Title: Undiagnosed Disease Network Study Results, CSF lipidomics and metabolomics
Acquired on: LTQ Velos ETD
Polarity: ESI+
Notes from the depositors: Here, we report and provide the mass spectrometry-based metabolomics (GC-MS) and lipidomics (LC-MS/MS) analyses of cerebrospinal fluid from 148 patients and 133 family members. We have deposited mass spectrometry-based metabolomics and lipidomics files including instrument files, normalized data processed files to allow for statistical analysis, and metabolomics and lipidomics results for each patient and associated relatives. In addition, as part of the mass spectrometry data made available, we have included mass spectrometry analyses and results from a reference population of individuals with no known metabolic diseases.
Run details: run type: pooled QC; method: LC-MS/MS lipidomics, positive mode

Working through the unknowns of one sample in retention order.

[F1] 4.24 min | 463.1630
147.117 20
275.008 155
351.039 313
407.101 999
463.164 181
Precursor loses C4H8 to 407.101. Tentative formulas, best first: C20H33O8P2+ (100% of fragment height). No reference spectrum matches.

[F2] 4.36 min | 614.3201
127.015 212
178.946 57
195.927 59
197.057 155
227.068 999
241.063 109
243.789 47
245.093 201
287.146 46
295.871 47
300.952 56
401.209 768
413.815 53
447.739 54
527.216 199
Tentative formulas, best first: C32H50NNaO7P+ (76% of fragment height). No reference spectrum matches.

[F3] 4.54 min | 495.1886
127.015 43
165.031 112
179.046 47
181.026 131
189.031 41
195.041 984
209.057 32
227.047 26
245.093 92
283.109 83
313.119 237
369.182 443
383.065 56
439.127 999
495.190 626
Precursor loses C4H8 to 439.127. Tentative formulas, best first: C21H37O9P2+ (98% of fragment height). Top candidate: [M+H]+ of C21H36O9P2. Under C21H37O9P2+: fragments: 439.127 C17H29O9P2+, 383.065 C13H21O9P2+, 369.182 C19H30O5P+, 313.119 C15H22O5P+, 283.109 C14H20O4P+, 245.093 C11H18O4P+, 195.041 C6H12O5P+, 189.031 C7H10O4P+, 181.026 C5H10O5P+, 179.046 C6H12O4P+, 165.031 C5H10O4P+, 127.015 C2H8O4P+. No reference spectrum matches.

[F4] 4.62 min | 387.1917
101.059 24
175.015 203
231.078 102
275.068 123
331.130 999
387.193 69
Precursor loses C4H8 to 331.130. Tentative formulas, best first: C19H32O6P+ (100% of fragment height); C24H28NaO3+ (100% of fragment height). Under C19H32O6P+: assigned ions: 331.130 C15H24O6P+, 275.068 C11H16O6P+, 231.078 C10H16O4P+, 175.015 C6H8O4P+. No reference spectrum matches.

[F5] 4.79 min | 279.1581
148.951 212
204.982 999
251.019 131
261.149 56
Composition C16H23O4+; not identified further. A better scan would help confirm this. Some main peaks are unassigned, so the spectrum may be mixed.

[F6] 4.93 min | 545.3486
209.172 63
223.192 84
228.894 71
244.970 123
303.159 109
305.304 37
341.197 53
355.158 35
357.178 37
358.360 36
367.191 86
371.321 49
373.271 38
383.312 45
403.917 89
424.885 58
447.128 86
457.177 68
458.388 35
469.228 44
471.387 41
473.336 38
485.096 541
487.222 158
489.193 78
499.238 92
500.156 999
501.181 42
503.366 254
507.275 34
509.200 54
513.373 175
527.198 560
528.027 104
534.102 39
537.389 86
Ion formula probably C31H50N2O4P+. This ion alone may not settle the call. Some main peaks are unassigned, so the spectrum may be mixed.

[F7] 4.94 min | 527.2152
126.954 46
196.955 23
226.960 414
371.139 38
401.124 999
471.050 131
Ion formula probably C22H41O10P2+. A better scan would help confirm this. Some main peaks are unassigned, so the spectrum may be mixed.

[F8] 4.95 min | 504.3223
217.099 39
319.109 63 C17H20O4P+
375.172 999 C21H28O4P+
431.234 724 C25H36O4P+ (C4H11N lost)
448.174 30
487.297 217 C29H44O4P+ (NH3 lost)
Ion formula probably C29H47NO4P+. Estimated probability 0.59.
Structure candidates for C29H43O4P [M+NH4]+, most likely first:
CC(C)(C)c1cc2c(c(C(C)(C)C)c1)OP(=O)(O)Oc1c(cc(C(C)(C)C)cc1C(C)(C)C)C2: 47%
something else: 53%

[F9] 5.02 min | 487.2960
319.109 173 C17H20O4P+
375.172 999 C21H28O4P+
431.234 151 C25H36O4P+ (C4H8 lost)
[M+H]+ of C29H43O4P; best candidate, uncertain: CC(C)(C)c1cc2c(c(C(C)(C)C)c1)OP(=O)(O)Oc1c(cc(C(C)(C)C)cc1C(C)(C)C)C2. Estimated probability 0.54.
Structure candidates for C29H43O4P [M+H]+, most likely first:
CC(C)(C)c1cc2c(c(C(C)(C)C)c1)OP(=O)(O)Oc1c(cc(C(C)(C)C)cc1C(C)(C)C)C2: 54%
CC(C)(C)c1ccc2c(C(C)(C)C)c1Cc1c(C(C)(C)C)ccc(c1C(C)(C)C)OP(=O)(O)O2: 4%
COP1(=O)Oc2c(cc(C(C)(C)C)cc2C(C)(C)C)-c2cc(C(C)(C)C)cc(C(C)(C)C)c2O1: 4%
CC(C)(C)c1cc2c(c(C(C)(C)C)c1)Cc1c(cc(C(C)(C)C)cc1C(C)(C)C)OP(=O)(O)O2: 4%
something else: 34%

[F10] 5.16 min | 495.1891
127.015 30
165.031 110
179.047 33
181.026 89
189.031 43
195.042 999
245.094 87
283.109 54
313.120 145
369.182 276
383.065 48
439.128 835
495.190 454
Precursor loses C4H8 to 439.128. Tentative formulas, best first: C21H37O9P2+ (100% of fragment height). Top candidate: [M+H]+ of C21H36O9P2. Under C21H37O9P2+: fragment formulas: 439.128 C17H29O9P2+, 383.065 C13H21O9P2+, 369.182 C19H30O5P+, 313.120 C15H22O5P+, 283.109 C14H20O4P+, 245.094 C11H18O4P+, 195.042 C6H12O5P+, 189.031 C7H10O4P+, 181.026 C5H10O5P+, 165.031 C5H10O4P+. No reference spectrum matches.

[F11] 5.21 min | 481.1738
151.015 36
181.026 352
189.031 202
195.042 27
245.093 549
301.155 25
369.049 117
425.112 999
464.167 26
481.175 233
Precursor loses C4H8 to 425.112. Tentative formulas, best first: C20H35O9P2+ (96% of fragment height); C25H31NaO6P+ (96% of fragment height). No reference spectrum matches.

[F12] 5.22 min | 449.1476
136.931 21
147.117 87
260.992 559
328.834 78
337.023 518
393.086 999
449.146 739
Precursor loses C4H8 to 393.086. By mass alone: 147.117 C11H15+. No formula scored well. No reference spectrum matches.

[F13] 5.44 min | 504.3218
319.108 65 C17H20O4P+
375.171 999 C21H28O4P+
431.233 744 C25H36O4P+ (C4H11N lost)
487.297 229 C29H44O4P+ (NH3 lost)
Ion formula probably C29H47NO4P+. Estimated probability 0.59.
Structure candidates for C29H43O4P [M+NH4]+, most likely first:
CC(C)(C)c1cc2c(c(C(C)(C)C)c1)OP(=O)(O)Oc1c(cc(C(C)(C)C)cc1C(C)(C)C)C2: 47%
something else: 53%

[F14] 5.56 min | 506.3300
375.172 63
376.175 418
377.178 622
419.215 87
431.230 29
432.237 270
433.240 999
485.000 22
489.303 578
Precursor loses NH3 to 489.303. No formula scored well. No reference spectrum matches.

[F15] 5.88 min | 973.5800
263.004 55
319.084 117 C13H21O5P2+
375.127 552 C20H25O3P2+
431.140 456
486.250 41
487.260 999 C28H40O5P+
Ion formula probably C58H87O8P2+. A better scan would help confirm this. Estimated probability 0.68.
Structure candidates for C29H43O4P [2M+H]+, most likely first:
CC(C)(C)c1cc2c(c(C(C)(C)C)c1)OP(=O)(O)Oc1c(cc(C(C)(C)C)cc1C(C)(C)C)C2: 30%
something else: 70%

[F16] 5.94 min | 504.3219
319.109 64 C17H20O4P+
375.171 999 C21H28O4P+
431.234 692 C25H36O4P+ (C4H11N lost)
487.296 223 C29H44O4P+ (NH3 lost)
Ion formula probably C29H47NO4P+. Estimated probability 0.59.
Structure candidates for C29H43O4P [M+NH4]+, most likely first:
CC(C)(C)c1cc2c(c(C(C)(C)C)c1)OP(=O)(O)Oc1c(cc(C(C)(C)C)cc1C(C)(C)C)C2: 47%
something else: 53%
